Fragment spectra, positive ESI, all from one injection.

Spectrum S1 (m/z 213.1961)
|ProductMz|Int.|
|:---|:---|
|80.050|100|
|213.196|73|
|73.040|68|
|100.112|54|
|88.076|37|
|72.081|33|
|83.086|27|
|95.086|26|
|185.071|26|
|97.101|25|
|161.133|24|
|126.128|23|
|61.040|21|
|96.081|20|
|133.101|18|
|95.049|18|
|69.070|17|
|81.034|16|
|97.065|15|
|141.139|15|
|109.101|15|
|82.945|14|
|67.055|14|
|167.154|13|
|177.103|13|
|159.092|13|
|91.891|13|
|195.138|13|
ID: C12H25N2O+; most likely C12H24N2O as [M+H]+. No structure assigned. A better scan would help confirm this. RT 3.5 min.
Fragment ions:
213.196 C12H25N2O+ (precursor)
167.154 C10H19N2+ (C2H6O lost)
141.139 C8H17N2+ (C4H8O lost)
126.128 C8H16N+ (C4H9NO lost)
109.101 C8H13+
100.112 C6H14N+
97.101 C7H13+
97.065 C6H9O+
96.081 C6H10N+
95.086 C7H11+
95.049 C6H7O+
88.076 C4H10NO+
83.086 C6H11+
81.034 C5H5O+
80.050 C5H6N+
73.040 C2H5N2O+
72.081 C4H10N+
69.070 C5H9+
67.055 C5H7+

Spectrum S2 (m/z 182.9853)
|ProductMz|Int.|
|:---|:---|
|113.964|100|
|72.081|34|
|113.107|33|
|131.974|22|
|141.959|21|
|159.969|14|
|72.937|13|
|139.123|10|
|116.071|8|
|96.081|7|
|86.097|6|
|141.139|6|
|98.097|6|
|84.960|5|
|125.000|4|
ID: Reads as inorganic or metal-containing ion. RT 3.5 min.

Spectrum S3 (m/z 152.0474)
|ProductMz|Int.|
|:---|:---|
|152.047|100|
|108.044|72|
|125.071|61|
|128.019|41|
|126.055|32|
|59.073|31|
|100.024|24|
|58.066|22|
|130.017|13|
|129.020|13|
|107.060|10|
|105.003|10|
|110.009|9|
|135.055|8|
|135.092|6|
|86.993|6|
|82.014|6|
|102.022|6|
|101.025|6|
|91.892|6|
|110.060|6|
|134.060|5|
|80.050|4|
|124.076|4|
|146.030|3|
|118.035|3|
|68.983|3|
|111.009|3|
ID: Best ion formula, uncertain: C6H11KNO+. This ion alone may not settle the call. Some main peaks are unassigned, so the spectrum may be mixed. RT 3.5 min.

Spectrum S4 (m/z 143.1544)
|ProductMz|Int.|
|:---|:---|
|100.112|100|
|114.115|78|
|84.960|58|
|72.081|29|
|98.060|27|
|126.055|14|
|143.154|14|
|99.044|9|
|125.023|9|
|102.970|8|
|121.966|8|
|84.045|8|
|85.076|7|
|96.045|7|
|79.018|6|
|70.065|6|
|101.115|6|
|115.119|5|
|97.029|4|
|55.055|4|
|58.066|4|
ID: C8H19N2+; most likely C8H18N2 as [M+H]+. No structure assigned. RT 3.6 min.
Fragment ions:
143.154 C8H19N2+ (precursor)
100.112 C6H14N+ (C2H5N lost)
85.076 C4H9N2+ (C4H10 lost)
72.081 C4H10N+ (C4H9N lost)
70.065 C4H8N+ (C4H11N lost)
58.066 C3H8N+ (C5H11N lost)
55.055 C4H7+ (C4H12N2 lost)

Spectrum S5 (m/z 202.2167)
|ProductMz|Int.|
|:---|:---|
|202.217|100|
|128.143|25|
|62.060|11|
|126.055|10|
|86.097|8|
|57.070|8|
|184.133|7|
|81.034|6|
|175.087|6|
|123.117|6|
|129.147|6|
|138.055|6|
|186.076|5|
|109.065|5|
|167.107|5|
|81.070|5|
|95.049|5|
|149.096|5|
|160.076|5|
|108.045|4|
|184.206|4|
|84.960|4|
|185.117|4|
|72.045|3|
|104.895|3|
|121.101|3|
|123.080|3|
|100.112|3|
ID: C12H28NO+; most likely C12H27NO as [M+H]+. No structure assigned. RT 3.6 min.

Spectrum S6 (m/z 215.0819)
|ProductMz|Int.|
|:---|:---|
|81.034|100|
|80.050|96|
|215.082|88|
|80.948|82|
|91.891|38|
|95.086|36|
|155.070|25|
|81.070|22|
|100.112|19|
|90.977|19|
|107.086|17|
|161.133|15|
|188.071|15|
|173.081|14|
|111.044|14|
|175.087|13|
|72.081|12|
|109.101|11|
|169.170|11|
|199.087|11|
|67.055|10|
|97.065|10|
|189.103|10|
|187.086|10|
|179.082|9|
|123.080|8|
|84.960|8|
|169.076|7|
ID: The ion is C12H11N2O2+. A better scan would help confirm this. RT 3.6 min.

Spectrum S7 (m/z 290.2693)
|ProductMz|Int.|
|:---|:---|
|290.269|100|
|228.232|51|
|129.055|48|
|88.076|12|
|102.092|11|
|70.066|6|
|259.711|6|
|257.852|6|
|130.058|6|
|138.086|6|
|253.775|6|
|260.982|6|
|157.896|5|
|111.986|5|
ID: [M+H]+ of C16H35NO3; a weak lead is 2-[decyl-[2-(2-hydroxyethoxy)ethyl]amino]ethanol, CCCCCCCCCCN(CCO)CCOCCO or something close to it. RT 3.6 min.

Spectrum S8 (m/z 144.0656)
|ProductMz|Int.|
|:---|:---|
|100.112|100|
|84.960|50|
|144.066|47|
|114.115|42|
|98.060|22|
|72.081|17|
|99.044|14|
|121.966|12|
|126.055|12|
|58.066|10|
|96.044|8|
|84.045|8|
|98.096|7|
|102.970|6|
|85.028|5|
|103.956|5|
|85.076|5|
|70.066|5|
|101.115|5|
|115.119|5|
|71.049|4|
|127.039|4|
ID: The ion is C6H10NO3+. This ion alone may not settle the call. Some main peaks are unassigned, so the spectrum may be mixed. RT 3.6 min.

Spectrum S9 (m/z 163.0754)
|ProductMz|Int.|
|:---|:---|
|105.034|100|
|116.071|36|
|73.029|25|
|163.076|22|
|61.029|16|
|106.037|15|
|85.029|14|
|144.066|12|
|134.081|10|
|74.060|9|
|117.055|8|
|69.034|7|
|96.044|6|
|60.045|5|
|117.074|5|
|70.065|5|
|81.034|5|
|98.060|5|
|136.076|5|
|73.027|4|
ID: Tentatively Benzoylacetone, CC(=O)CC(=O)c1ccccc1 (C10H10O2, [M+H]+). RT 3.6 min.
Fragment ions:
163.076 C10H11O2+ (precursor)
105.034 C7H5O+ (C3H6O lost)
85.029 C4H5O2+ (C6H6 lost)
81.034 C5H5O+ (C5H6O lost)
73.029 C3H5O2+ (C7H6 lost)
69.034 C4H5O+ (C6H6O lost)
61.029 C2H5O2+
Ranked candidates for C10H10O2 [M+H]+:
Benzoylacetone, CC(=O)CC(=O)c1ccccc1 (0.69)
none of these (0.31)

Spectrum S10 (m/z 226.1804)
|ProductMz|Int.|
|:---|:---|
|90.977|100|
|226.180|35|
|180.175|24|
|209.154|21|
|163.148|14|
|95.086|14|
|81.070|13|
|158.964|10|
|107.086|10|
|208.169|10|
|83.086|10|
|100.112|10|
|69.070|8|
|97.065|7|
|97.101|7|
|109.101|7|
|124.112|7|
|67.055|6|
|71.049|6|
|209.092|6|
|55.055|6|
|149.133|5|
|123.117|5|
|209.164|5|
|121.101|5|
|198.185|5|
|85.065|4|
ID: Best ion formula, uncertain: C13H24NO2+. RT 3.7 min.

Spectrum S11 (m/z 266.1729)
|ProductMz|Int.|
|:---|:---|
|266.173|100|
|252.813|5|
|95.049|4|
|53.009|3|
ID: The ion is C13H25NNaO3+. This ion alone may not settle the call. RT 3.7 min.

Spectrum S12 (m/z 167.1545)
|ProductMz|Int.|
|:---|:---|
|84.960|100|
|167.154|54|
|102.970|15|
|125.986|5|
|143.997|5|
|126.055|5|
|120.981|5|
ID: Best ion formula, uncertain: C10H19N2+. This ion alone may not settle the call. Some main peaks are unassigned, so the spectrum may be mixed. RT 3.8 min.

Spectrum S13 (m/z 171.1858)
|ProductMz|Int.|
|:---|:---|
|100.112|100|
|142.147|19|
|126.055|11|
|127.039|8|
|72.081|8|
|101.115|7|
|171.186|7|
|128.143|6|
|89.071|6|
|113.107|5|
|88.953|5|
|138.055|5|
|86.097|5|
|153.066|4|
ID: C10H23N2+; most likely C10H22N2 as [M+H]+. No structure assigned. RT 3.8 min.
Fragment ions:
171.186 C10H23N2+ (precursor)
128.143 C8H18N+ (C2H5N lost)
113.107 C6H13N2+ (C4H10 lost)
100.112 C6H14N+ (C4H9N lost)
86.097 C5H12N+ (C5H11N lost)
72.081 C4H10N+ (C6H13N lost)

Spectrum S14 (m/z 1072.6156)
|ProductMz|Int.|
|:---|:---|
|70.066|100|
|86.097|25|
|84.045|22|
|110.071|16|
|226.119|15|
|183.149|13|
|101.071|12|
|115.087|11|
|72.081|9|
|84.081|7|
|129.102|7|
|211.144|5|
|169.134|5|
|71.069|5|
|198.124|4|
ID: By mass alone: 169.134 C9H17N2O+, 129.102 C6H13N2O+, 115.087 C5H11N2O+, 110.071 C5H8N3+, 101.071 C4H9N2O+, 86.097 C5H12N+, 84.081 C5H10N+, 84.045 C4H6NO+, 72.081 C4H10N+, 70.066 C4H8N+. Possible markers: 110.071 (histidine immonium), 86.097 (leucine or isoleucine immonium), 84.045 (glutamate or glutamine fragment). Formula: undetermined. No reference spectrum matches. RT 3.8 min.

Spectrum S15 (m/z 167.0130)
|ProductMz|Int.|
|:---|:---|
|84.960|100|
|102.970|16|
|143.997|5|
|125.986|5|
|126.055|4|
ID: Reads as calcium adduct ion (CaC5H7N2O2+). RT 3.9 min.

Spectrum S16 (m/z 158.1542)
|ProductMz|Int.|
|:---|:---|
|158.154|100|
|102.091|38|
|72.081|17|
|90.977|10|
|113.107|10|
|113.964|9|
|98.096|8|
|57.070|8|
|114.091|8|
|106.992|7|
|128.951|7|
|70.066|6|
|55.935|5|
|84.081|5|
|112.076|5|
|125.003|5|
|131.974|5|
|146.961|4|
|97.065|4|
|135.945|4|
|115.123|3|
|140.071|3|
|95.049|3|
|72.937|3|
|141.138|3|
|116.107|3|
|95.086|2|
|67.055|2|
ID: C9H20NO+; most likely C9H19NO as [M+H]+. No structure assigned. RT 3.9 min.
Fragment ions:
158.154 C9H20NO+ (precursor)
116.107 C6H14NO+ (C3H6 lost)
114.091 C6H12NO+ (C3H8 lost)
102.091 C5H12NO+ (C4H8 lost)
98.096 C6H12N+ (C3H8O lost)
95.086 C7H11+ (C2H9NO lost)
84.081 C5H10N+ (C4H10O lost)
72.081 C4H10N+ (C5H10O lost)
70.066 C4H8N+ (C5H12O lost)
67.055 C5H7+ (C4H13NO lost)
57.070 C4H9+
Ranked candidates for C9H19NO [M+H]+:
N-(2-methylpropyl)pentanamide, CCCCC(=O)NCC(C)C (0.11)
3-methyl-N-(2-methylpropyl)butanamide, CC(C)CNC(=O)CC(C)C (0.08)
N,N-dibutylformamide, CCCCN(C=O)CCCC (0.04)
none of these (0.77)

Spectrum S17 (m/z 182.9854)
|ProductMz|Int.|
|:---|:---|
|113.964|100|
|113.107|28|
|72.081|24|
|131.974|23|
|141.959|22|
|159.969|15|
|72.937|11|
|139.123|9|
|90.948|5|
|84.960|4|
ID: Reads as inorganic or metal-containing ion. RT 3.9 min.

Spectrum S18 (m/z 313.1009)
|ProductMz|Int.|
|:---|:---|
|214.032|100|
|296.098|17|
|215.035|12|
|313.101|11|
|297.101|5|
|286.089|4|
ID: Best ion formula, uncertain: C17H17N2O2S+. RT 3.9 min.
Fragment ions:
313.101 C17H17N2O2S+ (precursor)
296.098 C17H16N2OS+•
286.089 C16H16NO2S+ (HCN lost)
214.032 C12H8NOS+ (C5H9NO lost)

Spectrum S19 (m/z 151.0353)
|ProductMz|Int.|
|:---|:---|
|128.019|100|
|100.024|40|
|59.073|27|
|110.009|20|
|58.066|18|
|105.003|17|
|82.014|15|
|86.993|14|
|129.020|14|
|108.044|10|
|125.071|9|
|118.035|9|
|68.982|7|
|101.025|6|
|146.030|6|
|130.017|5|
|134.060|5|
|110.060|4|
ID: Reads as magnesium adduct ion (MgC5H7N2O2+). A better scan would help confirm this. RT 3.9 min.

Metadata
Organism: Homo sapiens
Instrument: Q Exactive
Study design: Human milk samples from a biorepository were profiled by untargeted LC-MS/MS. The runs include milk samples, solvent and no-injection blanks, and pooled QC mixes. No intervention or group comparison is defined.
Sample metadata: material: human milk
